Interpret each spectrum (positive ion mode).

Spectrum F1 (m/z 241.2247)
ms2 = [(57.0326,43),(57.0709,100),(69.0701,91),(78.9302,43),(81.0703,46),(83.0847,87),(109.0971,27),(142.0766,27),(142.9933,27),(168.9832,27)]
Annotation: Fragments with one fitting formula: 83.0847 C6H11+, 57.0326 C3H5O+.

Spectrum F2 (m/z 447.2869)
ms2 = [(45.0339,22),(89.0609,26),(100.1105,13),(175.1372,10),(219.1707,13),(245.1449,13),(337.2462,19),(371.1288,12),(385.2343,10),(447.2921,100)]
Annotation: Fragments with one fitting formula: 45.0339 C2H5O+.

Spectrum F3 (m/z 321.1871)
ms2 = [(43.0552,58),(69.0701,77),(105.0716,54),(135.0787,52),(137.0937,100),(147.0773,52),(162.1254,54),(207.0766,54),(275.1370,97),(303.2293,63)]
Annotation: Fragments with one fitting formula: 69.0701 C5H9+, 43.0552 C3H7+.

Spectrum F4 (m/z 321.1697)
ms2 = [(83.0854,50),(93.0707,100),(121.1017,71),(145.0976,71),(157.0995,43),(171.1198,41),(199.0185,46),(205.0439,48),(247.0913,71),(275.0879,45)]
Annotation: Fragments with one fitting formula: 121.1017 C9H13+, 93.0707 C7H9+, 83.0854 C6H11+.

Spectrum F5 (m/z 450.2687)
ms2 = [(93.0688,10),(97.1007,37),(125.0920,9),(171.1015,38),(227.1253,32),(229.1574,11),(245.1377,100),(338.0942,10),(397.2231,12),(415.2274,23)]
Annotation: Tentative composition C21H40NO9+.

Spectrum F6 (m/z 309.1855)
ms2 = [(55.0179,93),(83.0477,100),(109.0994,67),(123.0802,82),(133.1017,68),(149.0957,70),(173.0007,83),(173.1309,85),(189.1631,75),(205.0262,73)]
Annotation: Fragments with one fitting formula: 133.1017 C10H13+, 55.0179 C3H3O+.

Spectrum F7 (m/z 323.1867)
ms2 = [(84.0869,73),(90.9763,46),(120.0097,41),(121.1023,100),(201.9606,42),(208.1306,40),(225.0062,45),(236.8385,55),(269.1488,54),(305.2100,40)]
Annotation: Tentative composition C18H27O5+. This spectrum alone may not be enough to confirm it. Much of the strong signal is not assigned to this ion.

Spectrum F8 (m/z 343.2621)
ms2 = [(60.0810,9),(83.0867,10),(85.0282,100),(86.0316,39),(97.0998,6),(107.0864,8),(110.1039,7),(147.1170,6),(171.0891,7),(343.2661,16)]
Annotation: Fragments with one fitting formula: 147.1170 C11H15+, 107.0864 C8H11+, 85.0282 C4H5O2+, 60.0810 C3H10N+. Commonly read as 85.0282 (the acylcarnitine marker), though other structures fit.

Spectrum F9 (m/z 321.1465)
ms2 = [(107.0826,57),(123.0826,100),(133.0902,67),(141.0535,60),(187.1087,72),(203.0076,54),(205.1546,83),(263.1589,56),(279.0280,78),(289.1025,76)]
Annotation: No annotation.

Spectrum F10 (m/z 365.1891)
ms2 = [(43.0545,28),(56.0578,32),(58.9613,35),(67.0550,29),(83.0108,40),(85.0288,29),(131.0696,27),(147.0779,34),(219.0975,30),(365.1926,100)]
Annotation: Fragments with one fitting formula: 85.0288 C4H5O2+, 67.0550 C5H7+, 43.0545 C3H7+.

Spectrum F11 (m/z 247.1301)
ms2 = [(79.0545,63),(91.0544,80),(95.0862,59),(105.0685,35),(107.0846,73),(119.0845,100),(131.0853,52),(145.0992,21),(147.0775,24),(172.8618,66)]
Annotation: Tentative composition C13H20NaO3+. Estimated probability 0.83.

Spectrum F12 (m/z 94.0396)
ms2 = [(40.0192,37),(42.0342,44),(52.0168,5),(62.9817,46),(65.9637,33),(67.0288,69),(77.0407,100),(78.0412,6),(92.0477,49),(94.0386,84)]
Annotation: Losses from the precursor: HCN to 67.0288. Tentative composition C4H4N3+. This spectrum alone may not be enough to confirm it.

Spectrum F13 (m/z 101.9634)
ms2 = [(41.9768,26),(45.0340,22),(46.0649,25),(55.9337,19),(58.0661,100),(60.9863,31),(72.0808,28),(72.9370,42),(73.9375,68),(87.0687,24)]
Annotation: No confident match or formula.

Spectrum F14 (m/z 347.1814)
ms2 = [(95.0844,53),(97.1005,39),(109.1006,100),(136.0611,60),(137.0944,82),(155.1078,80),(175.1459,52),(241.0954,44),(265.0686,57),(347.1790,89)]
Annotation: Fragments with one fitting formula: 109.1006 C8H13+, 97.1005 C7H13+.

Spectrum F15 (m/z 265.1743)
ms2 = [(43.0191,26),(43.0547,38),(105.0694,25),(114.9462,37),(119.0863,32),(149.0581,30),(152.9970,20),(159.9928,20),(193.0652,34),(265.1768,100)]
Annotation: Fragments with one fitting formula: 119.0863 C9H11+, 105.0694 C8H9+, 43.0547 C3H7+.

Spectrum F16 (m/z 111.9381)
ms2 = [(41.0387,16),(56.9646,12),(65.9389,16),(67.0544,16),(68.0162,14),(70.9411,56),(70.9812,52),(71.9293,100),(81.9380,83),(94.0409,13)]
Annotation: Likely inorganic or metal-containing ion. Estimated probability 0.80.

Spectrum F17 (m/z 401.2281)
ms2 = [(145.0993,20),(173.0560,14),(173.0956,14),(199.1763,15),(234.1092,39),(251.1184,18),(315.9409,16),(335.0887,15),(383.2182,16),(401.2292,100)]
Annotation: Losses from the precursor: H2O to 383.2182.

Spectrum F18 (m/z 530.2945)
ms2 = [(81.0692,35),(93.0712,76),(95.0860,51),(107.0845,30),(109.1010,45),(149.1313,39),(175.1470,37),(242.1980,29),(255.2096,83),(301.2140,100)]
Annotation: Fragments with one fitting formula: 109.1010 C8H13+, 95.0860 C7H11+, 81.0692 C6H9+.

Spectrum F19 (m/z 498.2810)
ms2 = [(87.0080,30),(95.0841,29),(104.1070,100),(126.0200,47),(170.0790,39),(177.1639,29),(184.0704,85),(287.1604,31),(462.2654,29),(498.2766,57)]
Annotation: Fragments with one fitting formula: 104.1070 C5H14NO+, 87.0080 C3H3O3+. Commonly read as 104.1070 (choline), though other structures fit.

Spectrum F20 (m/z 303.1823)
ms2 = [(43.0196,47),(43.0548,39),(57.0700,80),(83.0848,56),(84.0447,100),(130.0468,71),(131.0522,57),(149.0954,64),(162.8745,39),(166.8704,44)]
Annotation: Fragments with one fitting formula: 84.0447 C4H6NO+, 83.0848 C6H11+, 57.0700 C4H9+, 43.0548 C3H7+. Commonly read as 84.0447 (glutamate or glutamine fragment), though other structures fit.

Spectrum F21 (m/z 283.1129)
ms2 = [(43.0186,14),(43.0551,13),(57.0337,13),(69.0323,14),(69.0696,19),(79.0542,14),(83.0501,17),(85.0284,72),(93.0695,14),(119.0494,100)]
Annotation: Fragments with one fitting formula: 93.0695 C7H9+, 85.0284 C4H5O2+, 83.0501 C5H7O+, 79.0542 C6H7+, 69.0696 C5H9+, 57.0337 C3H5O+, 43.0551 C3H7+, 43.0186 C2H3O+.

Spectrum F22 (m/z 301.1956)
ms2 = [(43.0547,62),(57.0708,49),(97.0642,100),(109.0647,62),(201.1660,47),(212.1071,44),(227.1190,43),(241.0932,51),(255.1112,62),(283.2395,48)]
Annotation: Fragments with one fitting formula: 57.0708 C4H9+, 43.0547 C3H7+. Ranked ion formulas (unconfirmed): C15H29N2O2S+, score 0.13.

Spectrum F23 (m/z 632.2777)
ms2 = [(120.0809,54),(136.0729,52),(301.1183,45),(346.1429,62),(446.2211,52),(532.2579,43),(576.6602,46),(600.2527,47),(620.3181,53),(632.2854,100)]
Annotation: Losses from the precursor: CH4O to 600.2527. Fragments with one fitting formula: 120.0809 C8H10N+. Commonly read as 120.0809 (phenylalanine immonium), though other structures fit.

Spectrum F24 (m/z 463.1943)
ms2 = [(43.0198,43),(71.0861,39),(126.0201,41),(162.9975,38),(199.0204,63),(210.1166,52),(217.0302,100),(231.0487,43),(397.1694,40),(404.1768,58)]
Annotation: Tentative composition C22H32NaO9+.

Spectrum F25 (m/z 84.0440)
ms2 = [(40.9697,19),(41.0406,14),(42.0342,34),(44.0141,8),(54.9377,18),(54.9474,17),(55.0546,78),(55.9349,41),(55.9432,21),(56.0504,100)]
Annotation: Losses from the precursor: C2H2O to 42.0342. Tentative composition C4H6NO+. This spectrum alone may not be enough to confirm it. Much of the strong signal is not assigned to this ion.

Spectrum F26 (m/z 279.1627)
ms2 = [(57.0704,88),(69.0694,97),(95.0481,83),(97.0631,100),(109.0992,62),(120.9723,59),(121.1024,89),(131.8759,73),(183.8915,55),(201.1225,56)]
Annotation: Fragments with one fitting formula: 69.0694 C5H9+, 57.0704 C4H9+.

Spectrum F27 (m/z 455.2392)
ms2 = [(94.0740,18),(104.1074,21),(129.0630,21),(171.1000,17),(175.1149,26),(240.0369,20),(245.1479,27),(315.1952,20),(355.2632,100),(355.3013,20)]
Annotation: Fragments with one fitting formula: 104.1074 C5H14NO+. Commonly read as 104.1074 (choline), though other structures fit.

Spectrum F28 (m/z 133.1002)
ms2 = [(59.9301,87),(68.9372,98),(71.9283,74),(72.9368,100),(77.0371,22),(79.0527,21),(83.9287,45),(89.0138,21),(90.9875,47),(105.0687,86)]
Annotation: Losses from the precursor: C2H4 to 105.0687, C4H8 to 77.0371. Tentative composition C10H13+. This spectrum alone may not be enough to confirm it. Much of the strong signal is not assigned to this ion.

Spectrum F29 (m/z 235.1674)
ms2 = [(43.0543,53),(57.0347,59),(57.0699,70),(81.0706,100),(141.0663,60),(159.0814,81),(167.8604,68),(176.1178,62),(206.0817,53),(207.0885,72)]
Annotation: Fragments with one fitting formula: 81.0706 C6H9+, 57.0699 C4H9+, 43.0543 C3H7+.

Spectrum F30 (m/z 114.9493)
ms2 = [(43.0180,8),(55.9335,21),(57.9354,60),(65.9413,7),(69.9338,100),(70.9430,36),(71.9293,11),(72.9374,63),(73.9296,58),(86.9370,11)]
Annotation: Likely inorganic or metal-containing ion. Estimated probability 0.80.

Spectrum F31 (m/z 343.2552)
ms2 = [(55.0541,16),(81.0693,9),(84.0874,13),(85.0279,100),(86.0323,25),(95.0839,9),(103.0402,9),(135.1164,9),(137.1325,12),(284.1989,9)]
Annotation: Fragments with one fitting formula: 137.1325 C10H17+, 135.1164 C10H15+, 85.0279 C4H5O2+, 81.0693 C6H9+, 55.0541 C4H7+.

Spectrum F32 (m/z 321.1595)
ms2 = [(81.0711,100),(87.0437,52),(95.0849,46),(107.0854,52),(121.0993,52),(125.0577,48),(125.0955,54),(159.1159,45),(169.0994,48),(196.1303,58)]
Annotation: Fragments with one fitting formula: 107.0854 C8H11+, 95.0849 C7H11+, 87.0437 C4H7O2+.

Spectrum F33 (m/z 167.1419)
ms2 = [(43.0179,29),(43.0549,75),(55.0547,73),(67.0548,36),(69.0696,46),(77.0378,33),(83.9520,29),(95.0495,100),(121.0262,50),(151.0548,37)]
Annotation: Tentative composition C11H19O+. Estimated probability 0.66.

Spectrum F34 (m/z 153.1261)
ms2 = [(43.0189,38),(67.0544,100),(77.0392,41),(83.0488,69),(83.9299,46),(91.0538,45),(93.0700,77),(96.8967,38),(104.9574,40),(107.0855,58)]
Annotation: Fragments with one fitting formula: 107.0855 C8H11+, 93.0700 C7H9+, 67.0544 C5H7+.

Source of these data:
Organism: Homo sapiens
MS platform: 6545 Q-TOF LC/MS
Data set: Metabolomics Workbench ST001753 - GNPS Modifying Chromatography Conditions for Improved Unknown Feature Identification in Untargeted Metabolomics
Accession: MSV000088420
